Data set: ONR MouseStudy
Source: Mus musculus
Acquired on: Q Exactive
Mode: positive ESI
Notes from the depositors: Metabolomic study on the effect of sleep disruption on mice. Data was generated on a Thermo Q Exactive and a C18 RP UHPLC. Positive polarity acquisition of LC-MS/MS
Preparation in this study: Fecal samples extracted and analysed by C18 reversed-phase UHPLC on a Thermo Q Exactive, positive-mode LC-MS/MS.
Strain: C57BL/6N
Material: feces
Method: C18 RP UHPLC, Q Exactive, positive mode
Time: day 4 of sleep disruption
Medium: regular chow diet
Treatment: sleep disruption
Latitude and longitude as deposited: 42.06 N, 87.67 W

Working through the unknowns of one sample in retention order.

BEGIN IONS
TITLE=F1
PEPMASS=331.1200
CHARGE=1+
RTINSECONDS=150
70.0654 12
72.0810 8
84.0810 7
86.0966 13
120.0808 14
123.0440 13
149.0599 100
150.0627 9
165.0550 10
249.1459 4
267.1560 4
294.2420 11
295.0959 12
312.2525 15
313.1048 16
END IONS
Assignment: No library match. No formula scored well. By mass alone: 120.0808 C8H10N+, 86.0966 C5H12N+, 84.0810 C5H10N+, 72.0810 C4H10N+, 70.0654 C4H8N+.

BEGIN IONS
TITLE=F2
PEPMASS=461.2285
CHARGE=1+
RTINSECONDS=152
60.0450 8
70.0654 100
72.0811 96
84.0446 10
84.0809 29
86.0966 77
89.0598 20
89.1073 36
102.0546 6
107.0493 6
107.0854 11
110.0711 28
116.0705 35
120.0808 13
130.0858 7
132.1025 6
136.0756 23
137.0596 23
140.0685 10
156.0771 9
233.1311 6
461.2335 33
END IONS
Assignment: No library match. Formula candidates: C24H33N2O7+ (score 0.29, explains 91%). By mass alone: 132.1025 C6H14NO2+, 120.0808 C8H10N+, 116.0705 C5H10NO2+, 107.0854 C8H11+, 102.0546 C4H8NO2+, 89.1073 C4H13N2+, 89.0598 C4H9O2+, 86.0966 C5H12N+, 84.0809 C5H10N+, 84.0446 C4H6NO+, 72.0811 C4H10N+, 70.0654 C4H8N+, 60.0450 C2H6NO+.

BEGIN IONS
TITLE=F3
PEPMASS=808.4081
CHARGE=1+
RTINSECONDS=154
70.0655 100 C4H8N+
86.0967 28 C5H12N+
136.0760 8 C8H10NO+
182.0813 17 C9H12NO3+
185.0922 30 C8H13N2O3+
187.1443 44 C9H19N2O2+
203.0664 4
213.0872 65
215.1393 32 C10H19N2O3+
269.1129 15
300.1194 17
463.1823 4
481.1927 58
482.1965 12
END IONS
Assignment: Likely formula C37H57N7O13 ([M+H]+, ion C37H58N7O13+). Estimated probability 0.74.

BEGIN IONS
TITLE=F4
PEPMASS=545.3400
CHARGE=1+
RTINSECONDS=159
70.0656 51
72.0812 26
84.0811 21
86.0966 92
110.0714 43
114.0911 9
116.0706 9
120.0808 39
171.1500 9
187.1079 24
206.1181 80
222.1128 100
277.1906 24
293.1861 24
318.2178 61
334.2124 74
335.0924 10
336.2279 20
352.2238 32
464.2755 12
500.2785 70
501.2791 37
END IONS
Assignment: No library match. No formula scored well. By mass alone: 171.1500 C9H19N2O+, 120.0808 C8H10N+, 116.0706 C5H10NO2+, 86.0966 C5H12N+, 84.0811 C5H10N+, 72.0812 C4H10N+, 70.0656 C4H8N+.

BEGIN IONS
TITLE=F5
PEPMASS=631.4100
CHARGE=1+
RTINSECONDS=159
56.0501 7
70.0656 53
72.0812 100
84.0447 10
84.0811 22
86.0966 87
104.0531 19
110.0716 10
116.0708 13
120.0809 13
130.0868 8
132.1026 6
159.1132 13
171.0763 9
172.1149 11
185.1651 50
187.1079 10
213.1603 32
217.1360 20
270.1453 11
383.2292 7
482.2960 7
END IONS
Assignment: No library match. No formula scored well. By mass alone: 171.0763 C7H11N2O3+, 132.1026 C6H14NO2+, 130.0868 C6H12NO2+, 120.0809 C8H10N+, 116.0708 C5H10NO2+, 86.0966 C5H12N+, 84.0811 C5H10N+, 84.0447 C4H6NO+, 72.0812 C4H10N+, 70.0656 C4H8N+, 56.0501 C3H6N+.

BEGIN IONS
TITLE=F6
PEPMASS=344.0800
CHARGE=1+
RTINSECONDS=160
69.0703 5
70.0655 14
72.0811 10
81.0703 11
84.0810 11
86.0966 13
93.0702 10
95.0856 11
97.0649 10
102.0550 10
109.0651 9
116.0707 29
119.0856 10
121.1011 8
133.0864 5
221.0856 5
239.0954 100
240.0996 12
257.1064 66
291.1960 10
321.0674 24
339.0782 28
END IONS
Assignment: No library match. No formula scored well. By mass alone: 133.0864 C6H13O3+, 121.1011 C9H13+, 119.0856 C9H11+, 116.0707 C5H10NO2+, 102.0550 C4H8NO2+, 95.0856 C7H11+, 93.0702 C7H9+, 86.0966 C5H12N+, 84.0810 C5H10N+, 81.0703 C6H9+, 72.0811 C4H10N+, 70.0655 C4H8N+, 69.0703 C5H9+.

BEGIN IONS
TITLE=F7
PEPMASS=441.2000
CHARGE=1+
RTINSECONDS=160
70.0655 76 C4H8N+
72.0811 74 C4H10N+
84.0810 36 C5H10N+
86.0965 88 C5H12N+
97.0650 12 C6H9O+
107.0492 24 C7H7O+
110.0711 23
116.0706 25 C5H10NO2+
120.0808 59 C8H10N+
125.0965 12 C8H13O+
130.0866 13 C6H12NO2+
136.0754 49 C8H10NO+
137.0598 94 C8H9O2+
206.1176 13 C12H16NO2+
233.1539 14 C15H21O2+
249.1616 14 C14H21N2O2+
288.1226 50 C16H18NO4+
289.1790 30 C18H25O3+
307.1907 22
325.2041 11 C21H27NO2+•
424.1746 34 C24H26NO6+ (loss of NH3)
441.2011 100 C24H29N2O6+ precursor
END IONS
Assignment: Tentative composition C24H29N2O6+. Estimated probability 0.53.

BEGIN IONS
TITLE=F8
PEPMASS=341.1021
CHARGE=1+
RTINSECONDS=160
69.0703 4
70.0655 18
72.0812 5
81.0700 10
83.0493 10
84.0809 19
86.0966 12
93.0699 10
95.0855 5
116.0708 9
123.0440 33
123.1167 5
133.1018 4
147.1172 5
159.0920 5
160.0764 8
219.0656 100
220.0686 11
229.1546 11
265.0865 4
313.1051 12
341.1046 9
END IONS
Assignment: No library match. No formula scored well. By mass alone: 123.1167 C9H15+, 116.0708 C5H10NO2+, 93.0699 C7H9+, 86.0966 C5H12N+, 84.0809 C5H10N+, 81.0700 C6H9+, 70.0655 C4H8N+.

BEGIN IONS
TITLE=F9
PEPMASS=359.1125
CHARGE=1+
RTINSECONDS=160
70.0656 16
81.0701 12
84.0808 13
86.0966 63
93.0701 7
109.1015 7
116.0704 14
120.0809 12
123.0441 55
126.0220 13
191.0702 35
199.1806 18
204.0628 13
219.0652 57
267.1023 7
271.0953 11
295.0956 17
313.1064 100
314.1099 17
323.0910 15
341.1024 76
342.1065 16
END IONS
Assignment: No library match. No formula scored well. Mass differences fit H2O to 341.1024, 2 H2O to 323.0910, CH2O2 to 313.1064, CH2O2 + H2O to 295.0956. By mass alone: 120.0809 C8H10N+, 116.0704 C5H10NO2+, 109.1015 C8H13+, 93.0701 C7H9+, 86.0966 C5H12N+, 84.0808 C5H10N+, 81.0701 C6H9+, 70.0656 C4H8N+.

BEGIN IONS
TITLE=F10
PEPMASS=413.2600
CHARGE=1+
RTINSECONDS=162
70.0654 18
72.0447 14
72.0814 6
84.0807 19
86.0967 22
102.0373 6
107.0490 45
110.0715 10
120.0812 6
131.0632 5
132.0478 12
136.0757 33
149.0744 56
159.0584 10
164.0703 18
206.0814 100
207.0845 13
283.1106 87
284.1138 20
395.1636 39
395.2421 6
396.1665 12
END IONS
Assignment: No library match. No formula scored well. By mass alone: 120.0812 C8H10N+, 86.0967 C5H12N+, 84.0807 C5H10N+, 72.0814 C4H10N+, 72.0447 C3H6NO+, 70.0654 C4H8N+.

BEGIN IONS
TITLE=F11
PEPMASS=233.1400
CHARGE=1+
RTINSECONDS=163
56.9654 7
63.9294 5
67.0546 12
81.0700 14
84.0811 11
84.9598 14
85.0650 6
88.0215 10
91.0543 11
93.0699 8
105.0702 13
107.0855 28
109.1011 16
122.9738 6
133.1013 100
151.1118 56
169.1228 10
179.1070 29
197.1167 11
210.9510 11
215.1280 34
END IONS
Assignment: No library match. Formula candidates: C12H17N4O+ (score 0.38, explains 67%). By mass alone: 109.1011 C8H13+, 84.0811 C5H10N+, 81.0700 C6H9+, 67.0546 C5H7+.

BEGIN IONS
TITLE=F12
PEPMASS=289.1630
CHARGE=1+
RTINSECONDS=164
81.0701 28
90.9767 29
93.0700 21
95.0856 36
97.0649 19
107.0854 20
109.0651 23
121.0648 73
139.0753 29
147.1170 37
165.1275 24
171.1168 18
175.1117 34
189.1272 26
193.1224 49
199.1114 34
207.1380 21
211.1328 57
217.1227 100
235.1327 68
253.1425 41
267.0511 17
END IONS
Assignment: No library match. No formula scored well. Mass differences fit 2 H2O to 253.1425, 3 H2O to 235.1327. By mass alone: 171.1168 C13H15+, 147.1170 C11H15+, 107.0854 C8H11+, 95.0856 C7H11+, 93.0700 C7H9+, 81.0701 C6H9+.

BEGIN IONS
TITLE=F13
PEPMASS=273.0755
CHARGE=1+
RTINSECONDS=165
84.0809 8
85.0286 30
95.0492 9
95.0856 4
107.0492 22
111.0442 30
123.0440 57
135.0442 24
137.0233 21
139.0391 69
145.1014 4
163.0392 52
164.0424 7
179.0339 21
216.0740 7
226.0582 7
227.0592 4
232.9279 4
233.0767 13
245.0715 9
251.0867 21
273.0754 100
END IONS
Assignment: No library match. No formula scored well. By mass alone: 145.1014 C11H13+, 85.0286 C4H5O2+, 84.0809 C5H10N+.

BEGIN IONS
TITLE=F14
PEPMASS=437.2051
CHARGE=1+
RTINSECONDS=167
70.0654 7 C4H8N+
72.0811 6 C4H10N+
81.0700 3 C6H9+
84.0808 9 C5H10N+
86.0966 17 C5H12N+
95.0854 2 C7H11+
107.0487 2 C7H7O+
116.0706 6 C5H10NO2+
120.0807 4 C8H10N+
121.1017 2 C9H13+
123.0804 2 C8H11O+
130.0856 2 C6H12NO2+
133.1011 3 C10H13+
137.0233 2 C7H5O3+
137.0961 2 C9H13O+
149.0239 3 C8H5O3+
204.1023 2 C12H14NO2+
255.0647 3
262.1179 2
291.1955 2 C18H27O3+
304.1900 2
437.2053 100 C23H30N2NaO5+ precursor
END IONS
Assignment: Likely formula C23H30N2O5 ([M+Na]+, ion C23H30N2NaO5+). This ion alone may not settle the call. Estimated probability 0.86.

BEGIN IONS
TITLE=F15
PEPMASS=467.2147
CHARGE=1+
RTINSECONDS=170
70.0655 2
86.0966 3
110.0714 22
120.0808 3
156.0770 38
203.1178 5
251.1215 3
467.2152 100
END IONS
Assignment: The ion is C24H32N2NaO6+. This ion alone may not settle the call.

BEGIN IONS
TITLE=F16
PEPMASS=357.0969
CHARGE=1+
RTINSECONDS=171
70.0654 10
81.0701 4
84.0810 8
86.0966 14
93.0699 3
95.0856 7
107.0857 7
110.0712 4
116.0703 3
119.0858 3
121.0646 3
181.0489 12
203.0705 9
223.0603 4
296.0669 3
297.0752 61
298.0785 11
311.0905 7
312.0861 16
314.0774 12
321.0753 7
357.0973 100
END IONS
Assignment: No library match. No formula scored well. Mass differences fit 2 H2O to 321.0753, CH2O2 to 311.0905, C2H4O2 to 297.0752. By mass alone: 119.0858 C9H11+, 116.0703 C5H10NO2+, 107.0857 C8H11+, 95.0856 C7H11+, 93.0699 C7H9+, 86.0966 C5H12N+, 84.0810 C5H10N+, 81.0701 C6H9+, 70.0654 C4H8N+.

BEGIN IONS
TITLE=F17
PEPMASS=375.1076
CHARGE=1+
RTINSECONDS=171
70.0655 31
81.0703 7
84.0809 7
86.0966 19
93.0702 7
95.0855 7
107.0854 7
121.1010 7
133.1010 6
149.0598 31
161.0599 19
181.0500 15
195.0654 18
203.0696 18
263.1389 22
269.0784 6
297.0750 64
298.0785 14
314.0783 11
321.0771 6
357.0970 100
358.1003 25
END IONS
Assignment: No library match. Formula candidates: C20H15N4O4+ (score 0.32, explains 84%). Mass differences fit H2O to 357.0970. By mass alone: 133.1010 C10H13+, 121.1010 C9H13+, 107.0854 C8H11+, 95.0855 C7H11+, 93.0702 C7H9+, 86.0966 C5H12N+, 84.0809 C5H10N+, 81.0703 C6H9+, 70.0655 C4H8N+.

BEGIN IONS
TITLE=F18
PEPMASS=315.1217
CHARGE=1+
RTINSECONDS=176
107.0491 14 C7H7O+
123.0440 7 C7H7O2+
163.0388 8 C9H7O3+
195.0809 13 C14H11O+
223.0756 54 C15H11O2+ (loss of C3H8O3)
224.0787 10
237.0910 9 C16H13O2+ (loss of C2H6O3)
255.1014 100 C16H15O3+ (loss of C2H4O2)
256.1051 23
279.0994 7
297.1117 38 C18H17O4+ (loss of H2O)
298.1153 8
END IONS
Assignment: Likely formula C18H18O5 ([M+H]+, ion C18H19O5+). Estimated probability 0.74.

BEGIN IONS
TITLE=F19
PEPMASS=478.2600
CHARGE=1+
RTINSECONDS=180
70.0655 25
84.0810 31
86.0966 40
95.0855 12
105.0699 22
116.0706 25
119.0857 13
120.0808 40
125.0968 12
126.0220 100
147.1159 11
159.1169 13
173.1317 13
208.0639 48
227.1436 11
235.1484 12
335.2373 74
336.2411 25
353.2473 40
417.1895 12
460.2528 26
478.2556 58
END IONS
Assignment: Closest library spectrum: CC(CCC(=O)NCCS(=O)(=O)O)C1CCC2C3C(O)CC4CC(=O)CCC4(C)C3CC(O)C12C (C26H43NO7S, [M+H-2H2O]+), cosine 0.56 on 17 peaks; too weak to name it. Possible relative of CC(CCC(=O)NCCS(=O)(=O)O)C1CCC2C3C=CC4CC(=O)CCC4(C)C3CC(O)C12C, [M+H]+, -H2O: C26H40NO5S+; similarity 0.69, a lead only. Formula candidates: C26H40NO5S+ (score 0.51, explains 92%). Assuming C26H40NO5S+: main product ions: 460.2528 C26H38NO4S+, 353.2473 C24H33O2+, 335.2373 C24H31O+, 235.1484 C18H19+, 227.1436 C16H19O+, 208.0639 C7H14NO4S+, 173.1317 C13H17+, 159.1169 C12H15+, 147.1159 C11H15+, 126.0220 C2H8NO3S+, 125.0968 C8H13O+, 120.0808 C8H10N+, 119.0857 C9H11+, 116.0706 C5H10NO2+, 105.0699 C8H9+, 95.0855 C7H11+, 86.0966 C5H12N+, 84.0810 C5H10N+, 70.0655 C4H8N+.

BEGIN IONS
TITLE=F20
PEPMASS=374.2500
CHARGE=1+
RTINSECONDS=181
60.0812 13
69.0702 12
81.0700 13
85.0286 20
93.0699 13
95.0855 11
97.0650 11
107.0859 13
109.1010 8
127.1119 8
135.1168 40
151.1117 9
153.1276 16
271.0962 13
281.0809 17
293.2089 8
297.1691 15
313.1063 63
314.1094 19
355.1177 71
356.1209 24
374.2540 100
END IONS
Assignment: Likely formula C19H35NO6 ([M+H]+, ion C19H36NO6+).

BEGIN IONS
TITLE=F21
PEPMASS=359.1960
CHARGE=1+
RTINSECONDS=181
69.0704 13 C5H9+
72.0810 7 C4H10N+
81.0702 19 C6H9+
84.0809 7 C5H10N+
86.0967 28 C5H12N+
93.0700 9 C7H9+
95.0856 21 C7H11+
107.0855 16 C8H11+
109.0649 9 C7H9O+
109.1012 20 C8H13+
121.1009 7 C9H13+
125.0958 15 C8H13O+
144.0813 18 C10H10N+
147.1170 7 C11H15+
151.1112 7 C10H15O+
180.0805 15 C13H10N+
189.1640 7 C14H21+
286.1805 24 C18H24NO2+ (loss of C2H3NO2)
324.1588 24 C20H22NO3+ (loss of H2O + NH3)
342.1706 100 C20H24NO4+ (loss of NH3)
343.1742 33
359.1950 23 C20H27N2O4+ precursor
END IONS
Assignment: Likely formula C20H26N2O4 ([M+H]+, ion C20H27N2O4+). Estimated probability 0.76.
Possible structures for C20H26N2O4 [M+H]+ (probability): O=C(O)CCCCCCCC1NC(C(=O)O)Cc2c1[nH]c1ccccc21 (in silico) (17%); something else (83%)

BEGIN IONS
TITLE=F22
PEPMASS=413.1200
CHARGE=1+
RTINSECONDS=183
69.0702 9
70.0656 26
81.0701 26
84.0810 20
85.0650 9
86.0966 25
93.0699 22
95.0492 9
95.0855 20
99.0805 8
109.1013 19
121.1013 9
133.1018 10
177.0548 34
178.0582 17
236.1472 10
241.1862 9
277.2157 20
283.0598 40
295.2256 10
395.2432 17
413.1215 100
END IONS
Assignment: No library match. Formula candidates: C17H21N2O10+ (score 0.13, explains 78%). By mass alone: 133.1018 C10H13+, 121.1013 C9H13+, 109.1013 C8H13+, 95.0855 C7H11+, 93.0699 C7H9+, 86.0966 C5H12N+, 84.0810 C5H10N+, 81.0701 C6H9+, 70.0656 C4H8N+, 69.0702 C5H9+.
